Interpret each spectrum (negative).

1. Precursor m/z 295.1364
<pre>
1. 59.014 , 1 <C2H3O2->
2. 79.957 , 2
3. 170.002 , 1
4. 183.011 , 8 <C8H7O3S- (C8H16 lost)>
5. 184.017 , 2
6. 195.012 , 2 <C9H7O3S- (C7H16 lost)>
7. 196.018 , 2 <C9H8O3S-•>
8. 197.026 , 3 <C9H9O3S- (C7H14 lost)>
9. 209.027 , 9 <C10H9O3S- (C6H14 lost)>
10. 210.034 , 4 <C10H10O3S-•>
11. 216.010 , 2
12. 223.043 , 9 <C11H11O3S- (C5H12 lost)>
13. 224.049 , 1
14. 231.175 , 4 <C16H23O- (O2S lost)>
15. 237.059 , 6 <C12H13O3S- (C4H10 lost)>
16. 238.061 , 2
17. 242.025 , 3
18. 251.074 , 7 <C13H15O3S- (C3H8 lost)>
19. 265.089 , 3 <C14H17O3S- (C2H6 lost)>
20. 279.104 , 1 <C15H19O3S- (CH4 lost)>
21. 293.122 , 4
22. 295.137 , 100 <C16H23O3S- (precursor)>
</pre>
Tentatively C10-DATS, CCCCC1CCC(CC)c2ccc(S(=O)(=O)O)cc21 or a related isomer (C16H24O3S, [M-H]-).

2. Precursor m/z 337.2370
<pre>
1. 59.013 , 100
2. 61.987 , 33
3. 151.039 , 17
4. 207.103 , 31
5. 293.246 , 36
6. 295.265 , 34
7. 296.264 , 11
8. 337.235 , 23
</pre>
Ion formula probably C20H33O4-.

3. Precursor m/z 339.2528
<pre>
1. 59.013 , 27 <C2H3O2->
2. 79.956 , 6
3. 96.959 , 9
4. 171.138 , 7 <C10H19O2- (C10H16O2 lost)>
5. 207.100 , 7
6. 209.119 , 7
7. 210.126 , 21
8. 277.252 , 8 <C19H33O- (CH2O3 lost)>
9. 295.221 , 6
10. 295.263 , 100 <C19H35O2- (CO2 lost)>
11. 296.266 , 15
12. 297.276 , 23
13. 297.300 , 11
14. 337.205 , 7
15. 337.241 , 8
16. 339.253 , 32 <C20H35O4- (precursor)>
</pre>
Ion formula probably C20H35O4-.
